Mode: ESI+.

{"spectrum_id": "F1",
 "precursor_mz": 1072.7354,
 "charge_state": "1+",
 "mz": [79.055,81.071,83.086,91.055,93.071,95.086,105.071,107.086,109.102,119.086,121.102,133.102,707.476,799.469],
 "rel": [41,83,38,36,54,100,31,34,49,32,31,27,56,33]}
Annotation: Low-mass fragments fit 109.102 C8H13+, 95.086 C7H11+, 93.071 C7H9+, 81.071 C6H9+, 79.055 C6H7+. tR 14.5 min.

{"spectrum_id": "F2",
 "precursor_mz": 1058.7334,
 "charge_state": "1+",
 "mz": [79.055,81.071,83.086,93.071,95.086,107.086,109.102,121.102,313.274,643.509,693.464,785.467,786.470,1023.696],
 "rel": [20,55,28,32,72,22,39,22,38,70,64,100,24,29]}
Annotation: Neutral losses: H2O + NH3 to 1023.696. Low-mass fragments fit 109.102 C8H13+, 95.086 C7H11+, 93.071 C7H9+, 83.086 C6H11+, 81.071 C6H9+. tR 14.4 min.

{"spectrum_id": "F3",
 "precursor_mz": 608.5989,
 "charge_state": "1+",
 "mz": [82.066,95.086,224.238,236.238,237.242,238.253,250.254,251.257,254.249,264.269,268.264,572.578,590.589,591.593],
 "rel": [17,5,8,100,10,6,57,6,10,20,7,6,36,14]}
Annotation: Peaks explained: 250.254 C17H32N+, 236.238 C16H30N+. C39H78NO3+; most likely C39H77NO3 as [M+H]+. No structure assigned. Likely class: Sphingolipids. Estimated probability 0.94. tR 14.4 min.

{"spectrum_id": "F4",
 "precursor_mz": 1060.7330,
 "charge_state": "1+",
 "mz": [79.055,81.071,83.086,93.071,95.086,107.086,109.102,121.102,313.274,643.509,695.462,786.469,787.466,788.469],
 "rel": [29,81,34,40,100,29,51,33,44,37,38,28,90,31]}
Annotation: Low-mass fragments fit 109.102 C8H13+, 95.086 C7H11+, 93.071 C7H9+, 83.086 C6H11+, 81.071 C6H9+. tR 14.4 min.

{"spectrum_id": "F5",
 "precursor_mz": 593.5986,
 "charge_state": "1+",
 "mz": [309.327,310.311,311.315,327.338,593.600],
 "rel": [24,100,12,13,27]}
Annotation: Main product ions: 327.338 C20H43N2O+, 310.311 C20H40NO+, 309.327 C20H41N2+. Likely CCCCCCCCCCCCCCCCCC(=O)NCCNC(=O)CCCCCCCCCCCCCCCCC or a close isomer (C38H76N2O2, [M+H]+). Likely class: Fatty Acyls. Estimated probability 0.75. tR 14.3 min.
Candidates for C38H76N2O2 [M+H]+, with the chance of each: CCCCCCCCCCCCCCCCCC(=O)NCCNC(=O)CCCCCCCCCCCCCCCCC, p=0.75; none of these, p=0.25

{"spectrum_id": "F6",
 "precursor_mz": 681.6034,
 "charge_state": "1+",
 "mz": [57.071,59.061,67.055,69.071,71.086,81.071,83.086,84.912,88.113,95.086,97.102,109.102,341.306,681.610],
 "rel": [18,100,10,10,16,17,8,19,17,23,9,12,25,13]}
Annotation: Assigned ions: 341.306 C21H41O3+, 95.086 C7H11+. Tentative composition C42H81O6+. Much of the strong signal is not assigned to this ion. tR 14.5 min.

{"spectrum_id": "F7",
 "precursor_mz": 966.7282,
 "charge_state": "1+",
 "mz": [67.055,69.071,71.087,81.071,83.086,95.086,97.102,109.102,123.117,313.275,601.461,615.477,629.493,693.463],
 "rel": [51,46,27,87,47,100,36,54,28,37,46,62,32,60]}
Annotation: Low-mass fragments fit 109.102 C8H13+, 95.086 C7H11+, 83.086 C6H11+, 81.071 C6H9+, 67.055 C5H7+. tR 14.3 min.

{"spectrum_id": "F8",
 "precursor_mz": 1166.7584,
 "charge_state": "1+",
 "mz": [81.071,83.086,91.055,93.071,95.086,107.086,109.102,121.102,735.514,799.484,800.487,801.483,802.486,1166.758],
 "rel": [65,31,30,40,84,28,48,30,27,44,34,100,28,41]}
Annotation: Low-mass fragments fit 109.102 C8H13+, 95.086 C7H11+, 93.071 C7H9+, 83.086 C6H11+, 81.071 C6H9+. tR 14.4 min.

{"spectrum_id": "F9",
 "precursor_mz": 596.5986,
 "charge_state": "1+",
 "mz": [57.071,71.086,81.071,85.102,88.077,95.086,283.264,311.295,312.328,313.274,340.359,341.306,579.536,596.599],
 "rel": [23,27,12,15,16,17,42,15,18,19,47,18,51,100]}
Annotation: Tentative composition C38H78NO3+. A better scan would help confirm this. Estimated probability 0.84. tR 14.5 min.
Candidates for C38H77NO3 [M+H]+, with the chance of each: N-dotriacontyl-5,6-dihydroxyhexanamide, CCCCCCCCCCCCCCCCCCCCCCCCCCCCCCCCNC(=O)CCCC(O)CO, p=0.05; N-(16,18-dihydroxyoctadecyl)icosanamide, CCCCCCCCCCCCCCCCCCCC(=O)NCCCCCCCCCCCCCCCC(O)CCO, p=0.05; none of these, p=0.90

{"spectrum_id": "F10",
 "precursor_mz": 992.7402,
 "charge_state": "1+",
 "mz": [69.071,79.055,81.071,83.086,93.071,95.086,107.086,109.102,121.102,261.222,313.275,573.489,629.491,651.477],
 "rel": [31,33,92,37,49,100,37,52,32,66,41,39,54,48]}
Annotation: Low-mass fragments fit 109.102 C8H13+, 95.086 C7H11+, 93.071 C7H9+, 83.086 C6H11+, 81.071 C6H9+. tR 14.3 min.

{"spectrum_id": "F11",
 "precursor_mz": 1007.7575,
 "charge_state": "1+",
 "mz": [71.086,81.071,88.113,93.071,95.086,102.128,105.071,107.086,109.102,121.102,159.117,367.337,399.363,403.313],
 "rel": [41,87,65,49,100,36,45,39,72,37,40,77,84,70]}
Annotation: Low-mass fragments fit 109.102 C8H13+, 95.086 C7H11+, 93.071 C7H9+, 88.113 C5H14N+, 81.071 C6H9+. tR 14.4 min.

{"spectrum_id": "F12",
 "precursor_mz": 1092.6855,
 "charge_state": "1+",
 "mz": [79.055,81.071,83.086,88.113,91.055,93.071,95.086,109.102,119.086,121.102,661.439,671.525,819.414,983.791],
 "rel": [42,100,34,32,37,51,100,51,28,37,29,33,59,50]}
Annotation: Low-mass fragments fit 109.102 C8H13+, 95.086 C7H11+, 93.071 C7H9+, 81.071 C6H9+, 79.055 C6H7+. tR 14.3 min.

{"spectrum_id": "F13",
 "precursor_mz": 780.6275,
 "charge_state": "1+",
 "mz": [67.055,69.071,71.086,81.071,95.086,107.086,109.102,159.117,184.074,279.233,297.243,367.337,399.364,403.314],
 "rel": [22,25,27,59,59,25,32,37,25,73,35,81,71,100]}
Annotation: Low-mass fragments fit 109.102 C8H13+, 95.086 C7H11+, 81.071 C6H9+, 71.086 C5H11+, 69.071 C5H9+. tR 14.4 min.

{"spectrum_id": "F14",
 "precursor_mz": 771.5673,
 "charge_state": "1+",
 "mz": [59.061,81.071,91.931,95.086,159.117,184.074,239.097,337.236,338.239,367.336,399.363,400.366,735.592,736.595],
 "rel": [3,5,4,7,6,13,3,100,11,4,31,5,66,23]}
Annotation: Neutral losses: HCl to 735.592. Low-mass fragments fit 95.086 C7H11+, 81.071 C6H9+. tR 14.4 min.

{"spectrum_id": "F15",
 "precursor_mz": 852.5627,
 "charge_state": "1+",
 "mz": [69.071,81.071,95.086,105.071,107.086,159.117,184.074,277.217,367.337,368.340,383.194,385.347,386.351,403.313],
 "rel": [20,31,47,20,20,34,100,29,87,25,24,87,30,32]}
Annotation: Low-mass fragments fit 107.086 C8H11+, 105.071 C8H9+, 95.086 C7H11+, 81.071 C6H9+, 69.071 C5H9+. tR 14.3 min.

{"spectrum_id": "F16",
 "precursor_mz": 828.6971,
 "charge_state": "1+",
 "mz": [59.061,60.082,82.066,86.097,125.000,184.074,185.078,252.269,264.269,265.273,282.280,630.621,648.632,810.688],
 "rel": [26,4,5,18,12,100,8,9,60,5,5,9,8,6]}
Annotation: Low-mass fragments fit 86.097 C5H12N+, 59.061 C2H7N2+. tR 14.4 min.

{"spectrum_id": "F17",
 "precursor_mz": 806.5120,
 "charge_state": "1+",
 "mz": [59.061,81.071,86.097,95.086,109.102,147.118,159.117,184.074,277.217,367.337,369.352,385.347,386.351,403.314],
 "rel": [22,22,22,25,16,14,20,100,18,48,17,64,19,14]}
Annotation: Low-mass fragments fit 109.102 C8H13+, 95.086 C7H11+, 86.097 C5H12N+, 81.071 C6H9+, 59.061 C2H7N2+. tR 14.4 min.

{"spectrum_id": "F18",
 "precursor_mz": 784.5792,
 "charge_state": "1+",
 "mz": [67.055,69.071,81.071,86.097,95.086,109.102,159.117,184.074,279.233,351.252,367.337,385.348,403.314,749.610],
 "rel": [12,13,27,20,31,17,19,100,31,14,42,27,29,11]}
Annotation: Low-mass fragments fit 109.102 C8H13+, 95.086 C7H11+, 86.097 C5H12N+, 81.071 C6H9+, 69.071 C5H9+. tR 14.4 min.

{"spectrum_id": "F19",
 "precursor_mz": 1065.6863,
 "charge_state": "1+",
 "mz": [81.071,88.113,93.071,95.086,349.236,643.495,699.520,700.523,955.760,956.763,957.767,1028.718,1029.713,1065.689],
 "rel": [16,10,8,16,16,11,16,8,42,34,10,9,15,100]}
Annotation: Neutral losses: HCl to 1029.713. Low-mass fragments fit 95.086 C7H11+, 93.071 C7H9+, 88.113 C5H14N+, 81.071 C6H9+. tR 14.3 min.

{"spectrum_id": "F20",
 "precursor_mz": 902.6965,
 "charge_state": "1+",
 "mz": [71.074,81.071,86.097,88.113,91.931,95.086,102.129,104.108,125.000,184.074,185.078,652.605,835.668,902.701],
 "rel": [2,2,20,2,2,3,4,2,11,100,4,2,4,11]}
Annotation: Main product ions: 125.000 C2H6O4P+, 86.097 C5H12N+. C54H97NO7P+; most likely C54H96NO7P as [M+H]+. No structure assigned. Estimated probability 0.85. tR 14.3 min.

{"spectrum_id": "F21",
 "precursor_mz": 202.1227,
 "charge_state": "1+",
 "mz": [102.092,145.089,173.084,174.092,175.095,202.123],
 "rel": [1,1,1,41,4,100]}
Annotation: [M+H]+ of C13H15NO; best candidate, uncertain: 6-ethoxy-2,4-dimethylquinoline, CCOc1ccc2nc(C)cc(C)c2c1. Estimated probability 0.67. tR 14.3 min.
Candidates for C13H15NO [M+H]+, with the chance of each: 6-ethoxy-2,4-dimethylquinoline, CCOc1ccc2nc(C)cc(C)c2c1, p=0.67; none of these, p=0.33

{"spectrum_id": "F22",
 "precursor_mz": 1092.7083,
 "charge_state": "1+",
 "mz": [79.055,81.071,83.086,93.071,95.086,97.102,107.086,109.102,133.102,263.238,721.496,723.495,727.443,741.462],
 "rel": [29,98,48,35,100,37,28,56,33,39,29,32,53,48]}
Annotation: Low-mass fragments fit 109.102 C8H13+, 97.102 C7H13+, 95.086 C7H11+, 83.086 C6H11+, 81.071 C6H9+. tR 14.5 min.

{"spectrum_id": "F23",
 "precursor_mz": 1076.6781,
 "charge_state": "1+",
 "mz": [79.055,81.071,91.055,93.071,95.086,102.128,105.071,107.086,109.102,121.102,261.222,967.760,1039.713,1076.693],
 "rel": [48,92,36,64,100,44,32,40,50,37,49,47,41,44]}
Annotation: Low-mass fragments fit 109.102 C8H13+, 95.086 C7H11+, 93.071 C7H9+, 81.071 C6H9+, 79.055 C6H7+. tR 14.4 min.

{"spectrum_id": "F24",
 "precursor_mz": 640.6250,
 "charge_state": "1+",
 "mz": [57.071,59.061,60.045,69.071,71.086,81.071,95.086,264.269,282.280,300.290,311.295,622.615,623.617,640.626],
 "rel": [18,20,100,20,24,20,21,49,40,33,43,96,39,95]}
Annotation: Fragment formulas: 622.615 C40H80NO3+, 311.295 C20H39O2+, 300.290 C18H38NO2+, 282.280 C18H36NO+, 264.269 C18H34N+, 60.045 C2H6NO+. Tentatively the lipid Cer 40:0;O3 (C40H81NO4, [M+H]+). Estimated probability 0.62. tR 14.3 min.

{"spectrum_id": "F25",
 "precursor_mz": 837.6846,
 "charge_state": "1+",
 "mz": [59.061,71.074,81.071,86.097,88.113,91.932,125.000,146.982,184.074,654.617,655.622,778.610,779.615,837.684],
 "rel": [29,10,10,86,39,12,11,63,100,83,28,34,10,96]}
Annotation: Composition C47H95N2NaO6P+; not identified further. A better scan would help confirm this. Estimated probability 0.92. tR 14.5 min.

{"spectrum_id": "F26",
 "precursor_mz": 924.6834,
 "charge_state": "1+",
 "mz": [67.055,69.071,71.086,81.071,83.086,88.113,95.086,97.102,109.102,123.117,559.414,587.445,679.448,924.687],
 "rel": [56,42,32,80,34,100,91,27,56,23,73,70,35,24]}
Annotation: Probably PC O-46:7, C54H96NO7P, as [M+Na]+. This ion alone may not settle the call. Estimated probability 0.76. tR 14.4 min.

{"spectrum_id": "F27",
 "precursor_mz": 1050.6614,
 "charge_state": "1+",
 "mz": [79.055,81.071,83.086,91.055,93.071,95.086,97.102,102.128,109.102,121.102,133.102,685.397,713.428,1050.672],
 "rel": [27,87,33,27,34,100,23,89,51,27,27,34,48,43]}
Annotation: Low-mass fragments fit 109.102 C8H13+, 102.128 C6H16N+, 95.086 C7H11+, 93.071 C7H9+, 81.071 C6H9+. tR 14.5 min.

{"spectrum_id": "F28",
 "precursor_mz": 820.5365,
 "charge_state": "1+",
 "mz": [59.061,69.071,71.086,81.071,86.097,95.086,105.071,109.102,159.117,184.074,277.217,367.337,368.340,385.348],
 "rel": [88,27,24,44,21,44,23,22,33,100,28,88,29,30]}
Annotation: Low-mass fragments fit 95.086 C7H11+, 81.071 C6H9+, 71.086 C5H11+, 69.071 C5H9+, 59.061 C2H7N2+. tR 14.3 min.

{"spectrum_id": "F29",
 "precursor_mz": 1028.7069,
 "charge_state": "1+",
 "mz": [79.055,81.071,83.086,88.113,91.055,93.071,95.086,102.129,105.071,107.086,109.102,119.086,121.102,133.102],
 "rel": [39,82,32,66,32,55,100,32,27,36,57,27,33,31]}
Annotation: Low-mass fragments fit 109.102 C8H13+, 95.086 C7H11+, 93.071 C7H9+, 88.113 C5H14N+, 81.071 C6H9+. tR 14.4 min.

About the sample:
Organism: Homo sapiens
MS platform: Q-Exactive
Preparation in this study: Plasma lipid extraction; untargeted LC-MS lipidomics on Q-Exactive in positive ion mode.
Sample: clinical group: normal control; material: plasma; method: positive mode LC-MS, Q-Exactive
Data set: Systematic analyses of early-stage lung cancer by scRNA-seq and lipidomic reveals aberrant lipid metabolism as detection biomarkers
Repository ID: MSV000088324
